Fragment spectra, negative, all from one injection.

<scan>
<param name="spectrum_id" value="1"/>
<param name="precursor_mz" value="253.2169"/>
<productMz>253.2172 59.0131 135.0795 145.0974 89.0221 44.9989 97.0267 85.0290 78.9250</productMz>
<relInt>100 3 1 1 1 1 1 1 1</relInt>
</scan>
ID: C16H29O2-; most likely C16H30O2 as [M-H]-. No structure assigned. Elutes at 0.8 min. Energy setting: 30.

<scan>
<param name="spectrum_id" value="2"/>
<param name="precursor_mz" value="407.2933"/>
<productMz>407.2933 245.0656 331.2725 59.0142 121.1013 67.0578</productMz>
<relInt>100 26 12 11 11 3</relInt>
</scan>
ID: Tentative composition C28H39O2-. A better scan would help confirm this. Elutes at 0.8 min. Energy setting: 30.

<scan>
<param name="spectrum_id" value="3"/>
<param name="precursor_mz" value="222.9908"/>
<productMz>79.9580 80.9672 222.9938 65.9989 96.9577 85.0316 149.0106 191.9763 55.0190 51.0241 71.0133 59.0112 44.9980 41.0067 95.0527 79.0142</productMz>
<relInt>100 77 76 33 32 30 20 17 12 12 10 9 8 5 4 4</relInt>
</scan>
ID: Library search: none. No confident formula. By mass alone: 71.0133 C3H3O2-, 55.0190 C3H3O-, 51.0241 C4H3-. Elutes at 0.8 min. Energy setting: 30.

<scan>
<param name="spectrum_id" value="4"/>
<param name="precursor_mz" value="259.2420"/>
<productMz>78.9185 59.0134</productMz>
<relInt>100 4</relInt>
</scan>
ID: Tentative composition C19H31-. May be an in-source fragment. Much of the strong signal is not assigned to this ion. Elutes at 0.8 min. Energy setting: 30.

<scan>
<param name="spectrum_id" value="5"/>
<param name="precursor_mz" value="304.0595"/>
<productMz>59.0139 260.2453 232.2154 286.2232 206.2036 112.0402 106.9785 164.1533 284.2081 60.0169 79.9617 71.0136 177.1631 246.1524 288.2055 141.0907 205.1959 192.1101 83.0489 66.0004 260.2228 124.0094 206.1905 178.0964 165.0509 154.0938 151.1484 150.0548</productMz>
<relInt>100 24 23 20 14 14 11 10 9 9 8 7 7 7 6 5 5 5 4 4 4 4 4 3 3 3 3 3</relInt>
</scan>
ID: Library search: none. Tentative formulas, best first: C11H15NO7P- 0.17. By mass alone: 112.0402 C5H6NO2-, 71.0136 C3H3O2-, 59.0139 C2H3O2-. The spectrum may be mixed. Elutes at 0.8 min. Energy setting: 30.

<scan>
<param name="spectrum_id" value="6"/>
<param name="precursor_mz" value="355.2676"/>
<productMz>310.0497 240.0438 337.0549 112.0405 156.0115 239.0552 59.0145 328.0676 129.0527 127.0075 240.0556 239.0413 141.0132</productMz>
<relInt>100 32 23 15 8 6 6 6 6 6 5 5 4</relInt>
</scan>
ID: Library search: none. No confident formula. By mass alone: 112.0405 C5H6NO2-, 59.0145 C2H3O2-. The spectrum may be mixed. Elutes at 0.8 min. Energy setting: 30.

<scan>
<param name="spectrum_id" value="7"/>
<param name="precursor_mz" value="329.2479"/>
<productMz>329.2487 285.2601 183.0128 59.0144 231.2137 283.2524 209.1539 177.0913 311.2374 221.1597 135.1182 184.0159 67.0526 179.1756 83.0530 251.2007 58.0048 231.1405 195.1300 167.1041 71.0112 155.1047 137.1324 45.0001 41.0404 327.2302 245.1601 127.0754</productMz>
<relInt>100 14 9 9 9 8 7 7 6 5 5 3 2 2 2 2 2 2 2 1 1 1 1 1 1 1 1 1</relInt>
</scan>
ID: C22H33O2-; most likely C22H34O2 as [M-H]-. No structure assigned. Elutes at 0.8 min. Energy setting: 30.

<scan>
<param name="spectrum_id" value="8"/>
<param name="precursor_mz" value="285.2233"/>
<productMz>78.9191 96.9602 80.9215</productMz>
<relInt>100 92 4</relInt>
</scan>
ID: Tentative composition C20H29O-. Another ion of the same compound would help confirm this. Much of the strong signal is not assigned to this ion. The spectrum may be mixed. Elutes at 0.8 min. Energy setting: 30.

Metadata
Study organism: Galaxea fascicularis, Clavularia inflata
Instrument: ABI Sciex 6600 TripleTOF
Method: HILIC, negative mode
Time: 72 h
Treatment: control (27 °C)
Material: whole coral holobiont
Sample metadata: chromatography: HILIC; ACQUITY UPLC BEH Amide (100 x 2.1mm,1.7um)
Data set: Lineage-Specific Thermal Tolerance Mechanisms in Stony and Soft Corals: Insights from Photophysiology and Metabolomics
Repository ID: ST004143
